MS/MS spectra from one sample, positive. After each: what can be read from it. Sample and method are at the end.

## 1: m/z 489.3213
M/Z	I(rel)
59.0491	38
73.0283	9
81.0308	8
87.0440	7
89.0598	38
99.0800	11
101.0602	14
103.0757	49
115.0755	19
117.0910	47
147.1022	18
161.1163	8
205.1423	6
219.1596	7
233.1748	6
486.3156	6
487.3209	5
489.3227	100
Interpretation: Ion formula probably C29H45O6+. This spectrum alone may not be enough to confirm it. RT = 24.6 min.
Structure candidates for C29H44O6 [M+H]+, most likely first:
  13% CC1(C)CCC2(C(=O)O)CCC3=C(CCC4C3(C)CCC3C4(C)CC(O)C(O)C3(C)C(=O)O)C2C1
  87% something else
Peak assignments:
  59.0491 C3H7O+
  73.0283 C3H5O2+
  87.0440 C4H7O2+
  99.0800 C6H11O+
  101.0602 C5H9O2+
  103.0757 C5H11O2+
  115.0755 C6H11O2+
  117.0910 C6H13O2+
  147.1022 C7H15O3+
  219.1596 C11H23O4+
  233.1748 C12H25O4+

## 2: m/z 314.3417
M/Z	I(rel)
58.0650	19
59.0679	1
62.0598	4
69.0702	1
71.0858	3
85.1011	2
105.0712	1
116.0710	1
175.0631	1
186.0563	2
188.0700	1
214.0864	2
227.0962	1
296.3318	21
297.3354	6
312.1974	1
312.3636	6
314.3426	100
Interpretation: C20H44NO+; most likely C20H43NO as [M+H]+. No structure assigned. RT = 24.7 min.
Peak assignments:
  58.0650 C3H8N+
  62.0598 C2H8NO+
  69.0702 C5H9+
  71.0858 C5H11+
  85.1011 C6H13+
  296.3318 C20H42N+
  314.3426 C20H44NO+ (precursor)

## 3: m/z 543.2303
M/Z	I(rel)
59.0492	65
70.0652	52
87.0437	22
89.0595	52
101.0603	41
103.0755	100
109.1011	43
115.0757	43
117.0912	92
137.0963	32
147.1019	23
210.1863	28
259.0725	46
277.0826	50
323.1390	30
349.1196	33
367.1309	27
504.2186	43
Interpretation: Tentative formulas, best first: C26H36N2NaO9+ (score 0.18, explains 95%). Small ions: 147.1019 C7H15O3+, 137.0963 C9H13O+, 117.0912 C6H13O2+, 115.0757 C6H11O2+, 109.1011 C8H13+, 103.0755 C5H11O2+, 101.0603 C5H9O2+, 89.0595 C4H9O2+, 87.0437 C4H7O2+, 70.0652 C4H8N+, 59.0492 C3H7O+. Commonly read as 89.0595 (polyethylene glycol unit), 70.0652 (proline immonium), though other structures fit. RT = 24.7 min

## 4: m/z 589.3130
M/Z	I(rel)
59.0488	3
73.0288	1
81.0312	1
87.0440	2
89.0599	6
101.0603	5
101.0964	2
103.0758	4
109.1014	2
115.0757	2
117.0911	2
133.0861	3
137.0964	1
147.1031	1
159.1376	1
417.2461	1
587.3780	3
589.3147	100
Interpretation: Small ions: 137.0964 C9H13O+, 133.0861 C6H13O3+, 117.0911 C6H13O2+, 115.0757 C6H11O2+, 109.1014 C8H13+, 103.0758 C5H11O2+, 101.0964 C6H13O+, 101.0603 C5H9O2+, 89.0599 C4H9O2+, 87.0440 C4H7O2+, 73.0288 C3H5O2+, 59.0488 C3H7O+. Commonly read as 133.0861 (polyethylene glycol unit), 89.0599 (polyethylene glycol unit), though other structures fit. RT = 24.6 min

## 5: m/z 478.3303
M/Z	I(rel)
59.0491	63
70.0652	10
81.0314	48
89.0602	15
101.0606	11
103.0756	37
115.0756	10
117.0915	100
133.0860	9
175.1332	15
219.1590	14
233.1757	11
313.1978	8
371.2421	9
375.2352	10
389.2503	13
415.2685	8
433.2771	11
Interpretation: Small ions: 133.0860 C6H13O3+, 117.0915 C6H13O2+, 115.0756 C6H11O2+, 103.0756 C5H11O2+, 89.0602 C4H9O2+, 70.0652 C4H8N+, 59.0491 C3H7O+. RT = 24.6 min

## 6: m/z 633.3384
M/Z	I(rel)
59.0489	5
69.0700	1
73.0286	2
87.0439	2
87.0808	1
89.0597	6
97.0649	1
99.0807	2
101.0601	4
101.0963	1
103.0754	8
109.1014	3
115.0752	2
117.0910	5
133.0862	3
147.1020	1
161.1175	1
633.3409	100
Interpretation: Tentative formulas, best first: C33H49N2O10+ (score 0.12, explains 94%). Small ions: 161.1175 C8H17O3+, 147.1020 C7H15O3+, 133.0862 C6H13O3+, 117.0910 C6H13O2+, 115.0752 C6H11O2+, 109.1014 C8H13+, 103.0754 C5H11O2+, 101.0963 C6H13O+, 101.0601 C5H9O2+, 99.0807 C6H11O+, 97.0649 C6H9O+, 89.0597 C4H9O2+, 87.0808 C5H11O+, 87.0439 C4H7O2+, 73.0286 C3H5O2+, 69.0700 C5H9+, 59.0489 C3H7O+. Commonly read as 133.0862 (polyethylene glycol unit), 89.0597 (polyethylene glycol unit), though other structures fit. RT = 24.6 min

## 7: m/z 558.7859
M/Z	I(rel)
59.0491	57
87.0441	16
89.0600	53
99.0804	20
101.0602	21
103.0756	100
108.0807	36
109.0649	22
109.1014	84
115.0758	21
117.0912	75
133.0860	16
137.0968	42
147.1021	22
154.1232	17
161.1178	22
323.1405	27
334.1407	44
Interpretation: Small ions: 161.1178 C8H17O3+, 154.1232 C9H16NO+, 147.1021 C7H15O3+, 137.0968 C9H13O+, 133.0860 C6H13O3+, 117.0912 C6H13O2+, 115.0758 C6H11O2+, 109.1014 C8H13+, 109.0649 C7H9O+, 108.0807 C7H10N+, 103.0756 C5H11O2+, 101.0602 C5H9O2+, 99.0804 C6H11O+, 89.0600 C4H9O2+, 87.0441 C4H7O2+, 59.0491 C3H7O+. Commonly read as 133.0860 (polyethylene glycol unit), 89.0600 (polyethylene glycol unit), though other structures fit. RT = 24.4 min

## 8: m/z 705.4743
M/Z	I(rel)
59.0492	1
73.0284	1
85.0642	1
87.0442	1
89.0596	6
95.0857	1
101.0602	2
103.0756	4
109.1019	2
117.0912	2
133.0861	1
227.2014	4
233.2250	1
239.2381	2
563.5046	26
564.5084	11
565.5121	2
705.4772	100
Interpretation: Small ions: 133.0861 C6H13O3+, 117.0912 C6H13O2+, 109.1019 C8H13+, 103.0756 C5H11O2+, 101.0602 C5H9O2+, 95.0857 C7H11+, 89.0596 C4H9O2+, 73.0284 C3H5O2+. Commonly read as 89.0596 (polyethylene glycol unit), though other structures fit. RT = 24.4 min

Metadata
Organism: Streptomyces
MS platform: maXis
Preparation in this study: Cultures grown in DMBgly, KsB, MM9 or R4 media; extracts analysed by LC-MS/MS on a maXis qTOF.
Run details: medium: R4; strain: SW4
Project: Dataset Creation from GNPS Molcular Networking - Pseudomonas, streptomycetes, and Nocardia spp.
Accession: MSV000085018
